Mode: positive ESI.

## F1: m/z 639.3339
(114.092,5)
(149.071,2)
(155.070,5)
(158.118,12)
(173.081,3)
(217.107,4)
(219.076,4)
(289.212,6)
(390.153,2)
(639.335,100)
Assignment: Ion formula C28H56KO13+; adduct and structure open. This ion alone may not settle the call. tR 4.0 min.

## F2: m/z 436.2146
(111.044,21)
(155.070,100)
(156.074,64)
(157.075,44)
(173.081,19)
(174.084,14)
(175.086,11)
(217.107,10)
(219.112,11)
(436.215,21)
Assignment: Reads as magnesium adduct ion (MgC16H34N3O9+). tR 4.0 min.

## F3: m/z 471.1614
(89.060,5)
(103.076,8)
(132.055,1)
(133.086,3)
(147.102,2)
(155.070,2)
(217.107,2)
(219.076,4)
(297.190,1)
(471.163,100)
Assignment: Fragments with one fitting formula: 89.060 C4H9O2+. Tentative formulas, best first: C20H27N2O11+ 0.13. tR 4.0 min.

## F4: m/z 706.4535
(87.045,11) (C4H7O2+)
(89.060,30) (C4H9O2+)
(103.076,100) (C5H11O2+)
(104.079,6)
(117.091,10) (C6H13O2+)
(133.086,13) (C6H13O3+)
(147.102,25) (C7H15O3+)
(276.069,5)
(706.458,7) (C32H68NO15+ precursor)
Assignment: Best ion formula, uncertain: C32H68NO15+. tR 4.0 min.
Ranked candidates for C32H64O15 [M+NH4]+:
0.30 C=CCOCCOCCOCCOCCOCCOCCOCCOCCOCCOCCOCCOCCOCCOCCOC
0.03 COCCOCCOCCOCCOCCOCCOCCOCCOCCOCCOCCOCCOCCOC1CCCCO1 (in silico)
0.03 C=C(C)OCCOCCOCCOCCOCCOCCOCCOCCOCCOCCOCCOCCOCCOCCOC (in silico)
0.64 none of these

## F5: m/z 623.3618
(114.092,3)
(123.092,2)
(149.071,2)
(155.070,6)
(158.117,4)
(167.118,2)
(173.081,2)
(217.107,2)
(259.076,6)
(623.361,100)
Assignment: Best ion formula, uncertain: C28H56NaO13+. tR 4.0 min.
Ranked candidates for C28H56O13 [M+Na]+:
0.17 C=CCOCCOCCOCCOCCOCCOCCOCCOCCOCCOCCOCCOCCOC
0.83 none of these

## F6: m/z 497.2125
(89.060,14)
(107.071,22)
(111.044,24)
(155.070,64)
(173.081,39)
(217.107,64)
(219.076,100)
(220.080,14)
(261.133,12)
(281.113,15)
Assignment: Reads as magnesium adduct ion (MgC17H37N4O9S+). tR 4.0 min.

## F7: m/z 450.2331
(83.050,5) (C5H7O+)
(111.044,14) (C6H7O2+)
(155.070,100)
(156.074,9)
(173.081,21)
(217.107,16) (C10H17O5+)
(236.080,19)
(389.180,9) (C18H29O9+ (C2H7NO lost))
(433.207,74) (C20H33O10+ (NH3 lost))
(434.210,20)
Assignment: [M+NH4]+ of C20H32O10, probably 1,4,7,14,17,20-hexaoxacyclohexacosane-8,13,21,26-tetrone, O=C1CCCCC(=O)OCCOCCOC(=O)CCCCC(=O)OCCOCCO1. tR 4.1 min.
Ranked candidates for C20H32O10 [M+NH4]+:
0.74 1,4,7,14,17,20-hexaoxacyclohexacosane-8,13,21,26-tetrone, O=C1CCCCC(=O)OCCOCCOC(=O)CCCCC(=O)OCCOCCO1
0.26 none of these

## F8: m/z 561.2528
(111.044,24) (C6H7O2+)
(129.055,8) (C6H9O3+)
(130.159,45)
(155.070,100)
(156.074,10)
(173.081,59)
(217.107,32)
(219.076,13)
(389.180,10)
(433.207,11)
Assignment: Ion C24H42NaO13+, likely [M+Na]+ of C24H42O13; structure open. This ion alone may not settle the call. tR 4.1 min.

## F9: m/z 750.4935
(87.045,13) (C4H7O2+)
(89.060,35) (C4H9O2+)
(103.076,100) (C5H11O2+)
(104.079,5)
(117.091,11) (C6H13O2+)
(133.086,16) (C6H13O3+)
(147.102,26) (C7H15O3+)
(149.071,11)
(155.070,4)
(750.484,8) (C34H72NO16+ precursor)
Assignment: Best ion formula, uncertain: C34H72NO16+. A better scan would help confirm this. tR 4.1 min.
Ranked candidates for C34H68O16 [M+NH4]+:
0.27 C=CCOCCOCCOCCOCCOCCOCCOCCOCCOCCOCCOCCOCCOCCOCCOCCOC
0.73 none of these

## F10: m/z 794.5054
(87.045,13) (C4H7O2+)
(89.060,43) (C4H9O2+)
(103.076,100) (C5H11O2+)
(104.079,5)
(113.060,5) (C6H9O2+)
(117.091,12) (C6H13O2+)
(133.086,20) (C6H13O3+)
(147.102,28) (C7H15O3+)
(177.112,4) (C8H17O4+)
(794.509,8) (C36H76NO17+ precursor)
Assignment: Best ion formula, uncertain: C36H76NO17+. tR 4.1 min.
Ranked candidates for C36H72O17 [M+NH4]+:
0.39 C=CCOCCOCCOCCOCCOCCOCCOCCOCCOCCOCCOCCOCCOCCOCCOCCOCCOC
0.06 C=COCCCOCCOCCOCCOCCOCCOCCOCCOCCOCCOCCOCCOCCOCCOCCOCCOC
0.55 none of these

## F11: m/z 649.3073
(83.050,6) (C5H7O+)
(89.060,8) (C4H9O2+)
(103.076,15) (C5H11O2+)
(111.044,15) (C6H7O2+)
(133.086,6) (C6H13O3+)
(155.070,100)
(156.074,9)
(173.081,24)
(217.107,28) (C10H17O5+)
(649.306,12) (C30H49O15+ precursor)
Assignment: Best ion formula, uncertain: C30H49O15+. tR 4.1 min.
Ranked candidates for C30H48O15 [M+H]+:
0.22 O=C1CCCCC(=O)OCCOCCOC(=O)CCCCC(=O)OCCOCCOC(=O)CCCCC(=O)OCCOCCO1 (in silico)
0.78 none of these

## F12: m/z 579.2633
(103.076,9) (C5H11O2+)
(111.044,27) (C6H7O2+)
(129.055,8) (C6H9O3+)
(155.070,100)
(173.081,79)
(217.107,64) (C10H17O5+)
(231.113,9)
(259.108,27)
(389.180,13) (C18H29O9+)
(433.206,22) (C20H33O10+)
Assignment: Ion C26H43O14+, likely [M+H]+ of C26H42O14; structure open. tR 4.1 min.
Ranked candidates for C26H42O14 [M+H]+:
0.18 O=C(O)CCCCC(=O)OCCOCCOC(=O)CCCCC(=O)OCCOCCOC(=O)CCCCC(=O)O (in silico)
0.82 none of these

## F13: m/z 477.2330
(83.050,7) (C5H7O+)
(111.044,16) (C6H7O2+)
(155.070,100)
(156.074,10)
(173.081,26)
(217.107,24) (C10H17O5+)
(261.133,6) (C12H21O6+)
(389.180,12) (C18H29O9+ (C4H8O2 lost))
(433.207,6) (C20H33O10+ (C2H4O lost))
(477.232,15) (C22H37O11+ precursor)
Assignment: Ion C22H37O11+, likely [M+H]+ of C22H36O11; structure open. tR 4.2 min.
Ranked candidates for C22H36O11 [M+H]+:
0.20 O=C1CCCCC(=O)OCCOCCOC(=O)CCCCC(=O)OCCOCCOCCO1 (in silico)
0.80 none of these

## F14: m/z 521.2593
(83.050,7) (C5H7O+)
(89.060,9) (C4H9O2+)
(111.044,18) (C6H7O2+)
(127.075,5) (C7H11O2+)
(155.070,100)
(156.074,10)
(173.081,30)
(217.107,27) (C10H17O5+)
(389.180,11) (C18H29O9+)
(521.259,7) (C24H41O12+ precursor)
Assignment: Ion C24H41O12+, likely [M+H]+ of C24H40O12; structure open. tR 4.2 min.

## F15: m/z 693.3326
(83.050,8) (C5H7O+)
(89.060,8) (C4H9O2+)
(103.076,11) (C5H11O2+)
(111.044,16) (C6H7O2+)
(155.070,100)
(156.074,8)
(173.081,27)
(217.107,21) (C10H17O5+)
(261.133,9) (C12H21O6+)
(693.331,6) (C32H53O16+ precursor)
Assignment: Ion C32H53O16+, likely [M+H]+ of C32H52O16; structure open. tR 4.2 min.

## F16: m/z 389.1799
(83.050,9) (C5H7O+)
(89.060,7) (C4H9O2+)
(111.044,18) (C6H7O2+)
(129.055,6) (C6H9O3+)
(149.023,27) (C8H5O3+)
(155.070,100)
(156.074,10)
(173.081,32)
(217.107,18) (C10H17O5+)
(389.180,32) (C18H29O9+ precursor)
Assignment: Best ion formula, uncertain: C18H29O9+. May be an in-source fragment. tR 4.2 min.

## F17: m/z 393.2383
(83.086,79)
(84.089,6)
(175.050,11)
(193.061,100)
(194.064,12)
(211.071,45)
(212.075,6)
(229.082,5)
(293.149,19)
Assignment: Tentative formulas, best first: C21H33N2O5+ 0.72. Top candidate: [M+H]+ of C21H32N2O5. If C21H33N2O5+: peaks explained: 293.149 C15H21N2O4+, 229.082 C9H13N2O5+, 211.071 C9H11N2O4+, 193.061 C9H9N2O3+, 175.050 C9H7N2O2+, 83.086 C6H11+. tR 4.2 min.

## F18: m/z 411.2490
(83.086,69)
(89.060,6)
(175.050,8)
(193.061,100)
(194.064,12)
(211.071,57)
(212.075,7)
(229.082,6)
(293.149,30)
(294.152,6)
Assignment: Fragments with one fitting formula: 89.060 C4H9O2+, 83.086 C6H11+. tR 4.2 min.

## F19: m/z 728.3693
(111.044,16) (C6H7O2+)
(155.070,100)
(156.074,9)
(173.081,39)
(217.107,43) (C10H17O5+)
(261.133,18) (C12H21O6+)
(389.180,17)
(397.162,13)
(433.207,21) (C20H33O10+)
(605.280,7)
Assignment: Best ion formula, uncertain: C32H58NO17+. tR 4.2 min.
Ranked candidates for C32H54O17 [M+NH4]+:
0.19 O=C(CCCCC(=O)OCCOCCOC(=O)CCCCC(=O)OCCOCCOC(=O)CCCCC(=O)OCCOCCO)OCCO (in silico)
0.81 none of these

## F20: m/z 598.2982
(111.044,28) (C6H7O2+)
(155.070,100)
(173.081,31)
(193.097,24) (C10H13N2O2+)
(217.107,26) (C10H17O5+)
(231.113,25) (C13H15N2O2+)
(259.108,99) (C14H15N2O3+)
(303.134,21) (C16H19N2O4+)
(581.270,58) (C28H41N2O11+ (NH3 lost))
(582.274,25)
Assignment: Best ion formula, uncertain: C28H44N3O11+. tR 4.2 min.

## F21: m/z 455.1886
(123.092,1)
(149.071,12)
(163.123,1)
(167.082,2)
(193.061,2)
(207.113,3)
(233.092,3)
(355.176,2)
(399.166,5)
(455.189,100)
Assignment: Ion formula C20H32NaO10+; adduct and structure open. This ion alone may not settle the call. tR 4.2 min.

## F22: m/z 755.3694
(111.044,19) (C6H7O2+)
(155.070,100)
(156.074,9)
(173.081,34)
(217.107,48) (C10H17O5+)
(261.133,14) (C12H21O6+)
(389.180,7)
(433.207,27) (C20H33O10+)
(434.210,7)
(649.306,8) (C30H49O15+)
Assignment: Ion C34H59O18+, likely [M+H]+ of C34H58O18; structure open. tR 4.2 min.

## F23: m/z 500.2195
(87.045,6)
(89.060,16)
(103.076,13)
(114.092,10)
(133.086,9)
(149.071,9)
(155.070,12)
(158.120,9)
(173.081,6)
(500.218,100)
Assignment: Fragments with one fitting formula: 158.120 C8H16NO2+, 89.060 C4H9O2+, 87.045 C4H7O2+. tR 4.2 min.

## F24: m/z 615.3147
(83.086,25) (C6H11+)
(111.044,21) (C6H7O2+)
(149.071,49) (C8H9N2O+)
(155.070,57)
(173.081,48)
(193.097,28) (C10H13N2O2+)
(217.107,100) (C10H17O5+)
(219.076,20) (C11H11N2O3+)
(237.087,18) (C11H13N2O4+)
(261.133,21) (C12H21O6+)
Assignment: Best ion formula, uncertain: C29H47N2O12+. tR 4.2 min.

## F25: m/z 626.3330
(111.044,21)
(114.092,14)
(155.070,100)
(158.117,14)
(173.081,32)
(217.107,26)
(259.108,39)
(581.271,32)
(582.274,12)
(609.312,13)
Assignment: Losses from the precursor: NH3 to 609.312. Tentative formulas, best first: C35H48NO9+ 0.21. tR 4.2 min.

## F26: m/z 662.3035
(111.044,27) (C6H7O2+)
(149.071,70) (C8H9N2O+)
(155.070,100)
(173.081,39)
(193.097,57) (C10H13N2O2+)
(217.107,79)
(219.076,86) (C11H11N2O3+)
(259.107,42)
(365.170,57)
(645.276,40) (C31H41N4O11+ (NH3 lost))
Assignment: Best ion formula, uncertain: C31H44N5O11+. tR 4.2 min.

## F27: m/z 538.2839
(103.076,10) (C5H11O2+)
(111.044,20) (C6H7O2+)
(113.060,10) (C6H9O2+)
(155.070,100)
(173.081,45)
(217.107,69) (C10H17O5+)
(261.133,15) (C12H21O6+)
(389.180,9) (C18H29O9+)
(433.207,28) (C20H33O10+)
(521.259,15) (C24H41O12+ (NH3 lost))
Assignment: Ion C24H44NO12+, likely [M+NH4]+ of C24H40O12; structure open. tR 4.3 min.

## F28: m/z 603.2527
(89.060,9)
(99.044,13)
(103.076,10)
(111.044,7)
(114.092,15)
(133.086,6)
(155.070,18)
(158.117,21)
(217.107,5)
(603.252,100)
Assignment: Fragments with one fitting formula: 89.060 C4H9O2+. tR 4.3 min.

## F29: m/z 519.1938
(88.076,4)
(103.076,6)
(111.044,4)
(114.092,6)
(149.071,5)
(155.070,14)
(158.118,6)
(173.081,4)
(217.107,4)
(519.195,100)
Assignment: Fragments with one fitting formula: 88.076 C4H10NO+. Tentative formulas, best first: C20H31N4O12+ 0.10. tR 4.3 min.

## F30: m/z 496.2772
(111.044,53) (C6H7O2+)
(129.055,20) (C6H9O3+)
(155.070,100)
(157.086,40) (C8H13O3+)
(173.081,49)
(175.097,14) (C8H15O4+)
(201.112,48) (C10H17O4+)
(217.107,86) (C10H17O5+)
(219.076,50)
(261.133,21) (C12H21O6+)
Assignment: Best ion formula, uncertain: C22H42NO11+. tR 4.3 min.

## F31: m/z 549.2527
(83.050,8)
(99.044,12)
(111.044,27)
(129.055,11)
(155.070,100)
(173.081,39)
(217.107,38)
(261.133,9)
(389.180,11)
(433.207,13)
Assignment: Tentative formulas, best first: C20H41N2O15+ 0.10. tR 4.3 min.

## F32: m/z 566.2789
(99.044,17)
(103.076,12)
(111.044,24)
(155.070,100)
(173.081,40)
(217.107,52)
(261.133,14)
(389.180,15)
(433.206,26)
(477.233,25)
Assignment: Tentative formulas, best first: C32H40NO8+ 0.12; C29H44NO8S+ 0.09. tR 4.3 min.

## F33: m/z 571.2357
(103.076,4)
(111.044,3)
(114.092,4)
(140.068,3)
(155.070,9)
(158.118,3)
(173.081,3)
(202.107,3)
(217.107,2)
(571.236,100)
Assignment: Not annotated. tR 4.3 min.

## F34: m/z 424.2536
(85.065,5) (C5H9O+)
(111.044,10) (C6H7O2+)
(129.091,100) (C7H13O2+)
(130.094,9)
(155.070,24)
(173.081,20)
(191.128,7) (C9H19O4+)
(217.107,40) (C10H17O5+)
(218.110,5)
(261.133,9) (C12H21O6+)
Assignment: Ion C19H38NO9+, likely [M+NH4]+ of C19H34O9; structure open. tR 4.4 min.

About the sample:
Source: Homo sapiens
Acquired on: Q Exactive
Study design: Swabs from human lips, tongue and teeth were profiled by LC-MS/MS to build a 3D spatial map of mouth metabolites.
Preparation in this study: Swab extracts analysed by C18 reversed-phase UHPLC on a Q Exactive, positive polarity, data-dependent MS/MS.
Method: C18 RP-UHPLC, Q Exactive, positive mode
Material: mouth swab
Title: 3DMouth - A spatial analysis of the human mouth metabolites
Keywords: Human, Swab, Mouth, Teeth
